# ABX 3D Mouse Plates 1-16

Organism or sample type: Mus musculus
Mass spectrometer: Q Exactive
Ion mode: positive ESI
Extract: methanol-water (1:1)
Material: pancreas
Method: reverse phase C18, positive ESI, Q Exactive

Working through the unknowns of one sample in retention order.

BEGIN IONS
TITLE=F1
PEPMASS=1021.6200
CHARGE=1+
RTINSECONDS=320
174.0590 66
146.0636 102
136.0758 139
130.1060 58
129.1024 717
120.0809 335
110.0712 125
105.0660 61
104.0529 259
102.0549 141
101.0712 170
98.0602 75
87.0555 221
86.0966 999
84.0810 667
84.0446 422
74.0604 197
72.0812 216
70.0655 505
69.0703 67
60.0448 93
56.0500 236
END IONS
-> Fragments with one fitting formula: 136.0758 C8H10NO+, 129.1024 C6H13N2O+, 120.0809 C8H10N+, 110.0712 C5H8N3+, 105.0660 C3H9N2O2+, 102.0549 C4H8NO2+, 101.0712 C4H9N2O+, 98.0602 C5H8NO+, 87.0555 C3H7N2O+, 86.0966 C5H12N+, 84.0810 C5H10N+, 84.0446 C4H6NO+, 74.0604 C3H8NO+, 72.0812 C4H10N+, 70.0655 C4H8N+, 69.0703 C5H9+, 60.0448 C2H6NO+, 56.0500 C3H6N+.

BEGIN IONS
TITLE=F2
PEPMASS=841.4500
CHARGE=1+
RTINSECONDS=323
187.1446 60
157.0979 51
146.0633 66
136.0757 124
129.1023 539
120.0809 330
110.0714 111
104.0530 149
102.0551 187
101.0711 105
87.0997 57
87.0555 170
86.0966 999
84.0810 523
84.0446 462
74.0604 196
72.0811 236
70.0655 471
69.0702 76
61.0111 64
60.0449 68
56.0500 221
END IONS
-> Fragments with one fitting formula: 157.0979 C7H13N2O2+, 136.0757 C8H10NO+, 129.1023 C6H13N2O+, 120.0809 C8H10N+, 110.0714 C5H8N3+, 102.0551 C4H8NO2+, 101.0711 C4H9N2O+, 87.0555 C3H7N2O+, 86.0966 C5H12N+, 84.0810 C5H10N+, 84.0446 C4H6NO+, 74.0604 C3H8NO+, 72.0811 C4H10N+, 70.0655 C4H8N+, 69.0702 C5H9+, 60.0449 C2H6NO+, 56.0500 C3H6N+.

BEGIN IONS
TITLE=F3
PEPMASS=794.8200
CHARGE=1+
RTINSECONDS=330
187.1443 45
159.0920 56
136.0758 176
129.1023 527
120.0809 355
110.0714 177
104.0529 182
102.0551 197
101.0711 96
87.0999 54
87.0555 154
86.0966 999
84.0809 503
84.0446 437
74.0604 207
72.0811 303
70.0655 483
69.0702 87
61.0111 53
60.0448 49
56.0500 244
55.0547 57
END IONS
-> Fragments with one fitting formula: 159.0920 C10H11N2+, 136.0758 C8H10NO+, 129.1023 C6H13N2O+, 120.0809 C8H10N+, 110.0714 C5H8N3+, 102.0551 C4H8NO2+, 101.0711 C4H9N2O+, 87.0555 C3H7N2O+, 86.0966 C5H12N+, 84.0809 C5H10N+, 84.0446 C4H6NO+, 74.0604 C3H8NO+, 72.0811 C4H10N+, 70.0655 C4H8N+, 69.0702 C5H9+, 56.0500 C3H6N+, 55.0547 C4H7+.

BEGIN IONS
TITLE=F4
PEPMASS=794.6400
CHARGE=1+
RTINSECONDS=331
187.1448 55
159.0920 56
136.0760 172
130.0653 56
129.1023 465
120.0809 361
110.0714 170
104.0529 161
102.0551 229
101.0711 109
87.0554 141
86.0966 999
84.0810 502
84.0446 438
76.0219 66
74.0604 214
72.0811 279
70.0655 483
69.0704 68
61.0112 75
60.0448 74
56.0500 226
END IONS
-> Fragments with one fitting formula: 159.0920 C10H11N2+, 136.0760 C8H10NO+, 130.0653 C9H8N+, 129.1023 C6H13N2O+, 120.0809 C8H10N+, 110.0714 C5H8N3+, 102.0551 C4H8NO2+, 101.0711 C4H9N2O+, 87.0554 C3H7N2O+, 86.0966 C5H12N+, 84.0810 C5H10N+, 84.0446 C4H6NO+, 74.0604 C3H8NO+, 72.0811 C4H10N+, 70.0655 C4H8N+, 69.0704 C5H9+, 60.0448 C2H6NO+, 56.0500 C3H6N+.

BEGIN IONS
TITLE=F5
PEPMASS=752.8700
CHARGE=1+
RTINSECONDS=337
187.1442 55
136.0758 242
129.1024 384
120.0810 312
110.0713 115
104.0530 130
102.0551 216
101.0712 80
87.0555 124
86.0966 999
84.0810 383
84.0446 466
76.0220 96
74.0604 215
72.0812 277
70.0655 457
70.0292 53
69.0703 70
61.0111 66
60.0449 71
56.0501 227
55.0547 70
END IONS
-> Fragments with one fitting formula: 136.0758 C8H10NO+, 129.1024 C6H13N2O+, 120.0810 C8H10N+, 110.0713 C5H8N3+, 102.0551 C4H8NO2+, 101.0712 C4H9N2O+, 87.0555 C3H7N2O+, 86.0966 C5H12N+, 84.0810 C5H10N+, 84.0446 C4H6NO+, 74.0604 C3H8NO+, 72.0812 C4H10N+, 70.0655 C4H8N+, 70.0292 C3H4NO+, 69.0703 C5H9+, 60.0449 C2H6NO+, 56.0501 C3H6N+, 55.0547 C4H7+.

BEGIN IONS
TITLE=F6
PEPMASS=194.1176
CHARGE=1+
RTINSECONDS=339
194.1178 999 C11H16NO2+ (precursor)
136.0475 17
135.0442 635 C8H7O2+
107.0490 31 C7H7O+
58.0657 201 C3H8N+
END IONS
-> Tentatively (4-carboxyphenyl)methyl-trimethylazanium, C[N+](C)(C)Cc1ccc(C(=O)O)cc1 (C11H16NO2, [M]+). (p = 0.58).
Possible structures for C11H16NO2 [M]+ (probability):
  (4-carboxyphenyl)methyl-trimethylazanium, C[N+](C)(C)Cc1ccc(C(=O)O)cc1 58%
  (3-carboxyphenyl)methyl-trimethylazanium, C[N+](C)(C)Cc1cccc(C(=O)O)c1 6%
  something else 36%

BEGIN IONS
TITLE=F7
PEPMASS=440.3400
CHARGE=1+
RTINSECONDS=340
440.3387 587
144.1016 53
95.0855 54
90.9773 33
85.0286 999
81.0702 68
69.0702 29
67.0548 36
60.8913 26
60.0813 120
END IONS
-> Fragments with one fitting formula: 95.0855 C7H11+, 85.0286 C4H5O2+, 81.0702 C6H9+, 60.0813 C3H10N+.

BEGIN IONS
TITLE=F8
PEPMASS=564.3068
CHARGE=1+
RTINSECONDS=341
564.3054 83 C28H48NNaO7P+ (precursor)
506.2396 25
505.2320 347 C25H39NaO7P+
381.2408 182
359.2567 38
146.9819 999 C2H5NaO4P+
145.1014 21
133.1019 25
131.0857 65 C10H11+
129.0547 26
119.0858 38
117.0698 25
107.0859 29
105.0703 34
104.1071 107 C5H14NO+
95.0856 30
93.0699 37
91.0542 38
86.0966 409 C5H12N+
81.0700 26
79.0545 92 C6H7+
67.0546 64 C5H7+
END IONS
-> Likely the lipid LPC 20:5 (C28H48NO7P, [M+Na]+). (p = 0.81)

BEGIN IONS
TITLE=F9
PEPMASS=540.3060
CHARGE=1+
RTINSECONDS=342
540.3065 81 C26H48NNaO7P+ (precursor)
482.2376 33
481.2336 396 C23H39NaO7P+
357.2414 84
335.2585 113 C21H35O3+
146.9820 999 C2H5NaO4P+
121.1013 47 C9H13+
109.1016 21
107.0860 51 C8H11+
104.1072 79 C5H14NO+
95.0857 90 C7H11+
93.0701 96 C7H9+
91.0543 41 C7H7+
86.0967 346 C5H12N+
81.0701 92 C6H9+
79.0547 59 C6H7+
69.0702 47 C5H9+
67.0547 71 C5H7+
57.0340 34
END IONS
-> A weak lead: LPC 18:3, C26H48NO7P, [M+Na]+. (p = 0.64)

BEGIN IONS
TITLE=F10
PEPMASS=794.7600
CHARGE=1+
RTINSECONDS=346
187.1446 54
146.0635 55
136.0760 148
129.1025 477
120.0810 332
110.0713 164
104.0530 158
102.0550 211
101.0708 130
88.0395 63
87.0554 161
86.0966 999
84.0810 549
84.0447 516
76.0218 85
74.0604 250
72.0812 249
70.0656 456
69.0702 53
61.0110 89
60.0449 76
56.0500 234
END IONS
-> Fragments with one fitting formula: 136.0760 C8H10NO+, 129.1025 C6H13N2O+, 120.0810 C8H10N+, 110.0713 C5H8N3+, 102.0550 C4H8NO2+, 101.0708 C4H9N2O+, 88.0395 C3H6NO2+, 87.0554 C3H7N2O+, 86.0966 C5H12N+, 84.0810 C5H10N+, 84.0447 C4H6NO+, 74.0604 C3H8NO+, 72.0812 C4H10N+, 70.0656 C4H8N+, 69.0702 C5H9+, 60.0449 C2H6NO+, 56.0500 C3H6N+.

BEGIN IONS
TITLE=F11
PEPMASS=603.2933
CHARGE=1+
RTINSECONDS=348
361.2743 239 C23H37O3+
317.0642 108 C9H18O10P+
287.2373 759 C20H31O+
269.2265 554 C20H29+
245.2266 128 C18H29+
203.1804 205 C15H23+
199.1484 153 C15H19+
189.1642 193 C14H21+
185.1329 118 C14H17+
175.1487 135 C13H19+
171.1173 130 C13H15+
155.0107 999 C3H8O5P+
147.1172 138 C11H15+
145.1013 115 C11H13+
135.1168 113 C10H15+
133.1015 187 C10H13+
131.0858 125 C10H11+
119.0856 164 C9H11+
105.0702 119 C8H9+
98.9844 419 H4O4P+
95.0857 113 C7H11+
81.0701 131 C6H9+
END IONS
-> Best ion formula, uncertain: C29H48O11P+. (p = 0.69)

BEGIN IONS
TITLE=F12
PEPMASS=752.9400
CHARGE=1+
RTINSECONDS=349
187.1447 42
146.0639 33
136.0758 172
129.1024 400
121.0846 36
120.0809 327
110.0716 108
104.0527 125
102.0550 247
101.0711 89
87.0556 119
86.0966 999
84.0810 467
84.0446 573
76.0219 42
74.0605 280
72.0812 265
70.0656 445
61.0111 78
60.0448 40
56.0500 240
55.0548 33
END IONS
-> Fragments with one fitting formula: 136.0758 C8H10NO+, 129.1024 C6H13N2O+, 120.0809 C8H10N+, 110.0716 C5H8N3+, 102.0550 C4H8NO2+, 101.0711 C4H9N2O+, 87.0556 C3H7N2O+, 86.0966 C5H12N+, 84.0810 C5H10N+, 84.0446 C4H6NO+, 74.0605 C3H8NO+, 72.0812 C4H10N+, 70.0656 C4H8N+, 56.0500 C3H6N+.

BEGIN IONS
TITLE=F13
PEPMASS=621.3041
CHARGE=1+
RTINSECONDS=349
361.2747 999 C23H37O3+
287.2379 237 C20H31O+
269.2267 644 C20H29+
261.0373 184 C6H14O9P+
245.2264 217 C18H29+
243.2110 175 C18H27+
203.1801 197 C15H23+
185.1328 156 C14H17+
133.1015 217 C10H13+
131.0857 158 C10H11+
129.0547 307 C6H9O3+
121.1015 162 C9H13+
119.0855 250 C9H11+
109.0288 196 C6H5O2+
105.0701 154 C8H9+
98.9844 407 H4O4P+
95.0857 281 C7H11+
93.0702 260 C7H9+
91.0544 155 C7H7+
81.0702 266 C6H9+
79.0545 158 C6H7+
67.0547 209 C5H7+
END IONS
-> A weak lead: LPI 20:4, C29H49O12P, [M+H]+. (p = 0.63)

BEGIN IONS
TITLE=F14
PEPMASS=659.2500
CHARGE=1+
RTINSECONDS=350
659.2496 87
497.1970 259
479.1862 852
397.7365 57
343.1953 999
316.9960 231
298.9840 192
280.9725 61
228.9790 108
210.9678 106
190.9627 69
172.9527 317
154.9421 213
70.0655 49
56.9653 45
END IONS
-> Losses from the precursor: C6H10O5 to 497.1970, C6H12O6 to 479.1862.

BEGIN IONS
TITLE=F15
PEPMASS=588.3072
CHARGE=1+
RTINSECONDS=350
588.3005 25 C30H48NNaO7P+ (precursor)
585.5096 20
540.9628 21
529.2297 247
491.1636 20
342.2256 23
314.2351 22
313.0348 24
146.9821 188 C2H5NaO4P+
124.0885 24
104.1071 999 C5H14NO+
86.0967 155 C5H12N+
END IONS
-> A weak lead: LPC 22:7, C30H48NO7P, [M+Na]+. (p = 0.58)

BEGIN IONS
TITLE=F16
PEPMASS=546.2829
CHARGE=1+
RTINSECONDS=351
361.2742 999 C23H37O3+
269.2264 127 C20H29+
203.1797 229 C15H23+
147.1170 149 C11H15+
133.1013 265 C10H13+
131.0857 173 C10H11+
129.0548 260 C6H9O3+
121.1013 240 C9H13+
119.0856 416 C9H11+
117.0700 151 C9H9+
109.1013 125 C8H13+
107.0856 235 C8H11+
105.0700 328 C8H9+
95.0856 429 C7H11+
93.0700 394 C7H9+
91.0543 437 C7H7+
88.0394 238 C3H6NO2+
81.0701 445 C6H9+
79.0545 335 C6H7+
69.0703 200 C5H9+
67.0546 460 C5H7+
57.0340 135 C3H5O+
END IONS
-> A weak lead: LPS 20:4, C26H44NO9P, [M+H]+. (p = 0.54)

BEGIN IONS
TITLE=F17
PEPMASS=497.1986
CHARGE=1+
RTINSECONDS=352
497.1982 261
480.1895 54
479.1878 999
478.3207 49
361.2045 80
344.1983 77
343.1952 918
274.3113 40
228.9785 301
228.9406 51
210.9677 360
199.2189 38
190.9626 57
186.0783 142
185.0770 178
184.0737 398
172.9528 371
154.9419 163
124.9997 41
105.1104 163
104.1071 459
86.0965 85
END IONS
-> Losses from the precursor: H2O to 479.1878. Fragments with one fitting formula: 104.1071 C5H14NO+, 86.0965 C5H12N+.

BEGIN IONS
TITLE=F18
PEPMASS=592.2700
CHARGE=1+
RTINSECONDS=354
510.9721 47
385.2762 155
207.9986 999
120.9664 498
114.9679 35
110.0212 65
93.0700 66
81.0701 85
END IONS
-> Fragments with one fitting formula: 93.0700 C7H9+, 81.0701 C6H9+.

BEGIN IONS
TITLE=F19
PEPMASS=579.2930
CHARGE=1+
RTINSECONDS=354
425.2926 28
337.2735 421 C21H37O3+
317.0636 32
263.2379 192 C18H31O+
245.2265 51 C18H29+
155.0107 999 C3H8O5P+
135.1171 46 C10H15+
133.1010 30
123.1169 90 C9H15+
121.1014 47 C9H13+
119.0858 47 C9H11+
109.1012 144 C8H13+
109.0285 29
107.0854 86 C8H11+
98.9843 392 H4O4P+
97.1014 32
95.0857 272 C7H11+
93.0700 97 C7H9+
83.0858 44 C6H11+
81.0701 228 C6H9+
67.0547 158 C5H7+
57.0704 36
END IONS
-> Best ion formula, uncertain: C27H48O11P+. Class: Glycerophospholipids. (p = 0.81)

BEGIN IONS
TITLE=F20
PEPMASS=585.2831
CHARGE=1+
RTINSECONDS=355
361.2742 646 C23H37O3+
299.0529 94 C9H16O9P+
287.2379 229 C20H31O+
269.2273 415 C20H29+
199.1479 86 C15H19+
171.1174 160 C13H15+
161.1328 88 C12H17+
155.0107 999 C3H8O5P+
147.1170 94 C11H15+
145.1015 179 C11H13+
133.1013 236 C10H13+
131.0856 213 C10H11+
121.1014 180 C9H13+
119.0857 240 C9H11+
107.0856 149 C8H11+
105.0702 246 C8H9+
98.9842 521 H4O4P+
93.0701 189 C7H9+
91.0545 264 C7H7+
81.0340 144 C5H5O+
79.0546 181 C6H7+
67.0546 176 C5H7+
END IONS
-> A weak lead: LPI 20:4, C29H49O12P, [M+H-2H2O]+. (p = 0.58)

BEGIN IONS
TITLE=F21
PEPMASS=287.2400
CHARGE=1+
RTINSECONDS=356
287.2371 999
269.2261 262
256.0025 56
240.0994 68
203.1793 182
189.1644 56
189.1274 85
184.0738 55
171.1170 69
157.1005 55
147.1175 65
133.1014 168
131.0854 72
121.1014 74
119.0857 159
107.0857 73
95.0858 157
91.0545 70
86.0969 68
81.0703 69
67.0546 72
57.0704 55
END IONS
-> Fragments with one fitting formula: 86.0969 C5H12N+, 81.0703 C6H9+, 67.0546 C5H7+, 57.0704 C4H9+.

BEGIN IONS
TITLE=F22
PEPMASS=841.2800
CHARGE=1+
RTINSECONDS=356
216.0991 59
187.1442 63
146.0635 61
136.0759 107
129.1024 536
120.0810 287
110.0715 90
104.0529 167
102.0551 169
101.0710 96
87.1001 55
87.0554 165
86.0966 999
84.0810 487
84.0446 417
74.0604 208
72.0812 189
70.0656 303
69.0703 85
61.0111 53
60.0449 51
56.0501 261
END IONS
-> Fragments with one fitting formula: 136.0759 C8H10NO+, 129.1024 C6H13N2O+, 120.0810 C8H10N+, 110.0715 C5H8N3+, 102.0551 C4H8NO2+, 101.0710 C4H9N2O+, 87.0554 C3H7N2O+, 86.0966 C5H12N+, 84.0810 C5H10N+, 84.0446 C4H6NO+, 74.0604 C3H8NO+, 72.0812 C4H10N+, 70.0656 C4H8N+, 69.0703 C5H9+, 60.0449 C2H6NO+, 56.0501 C3H6N+.
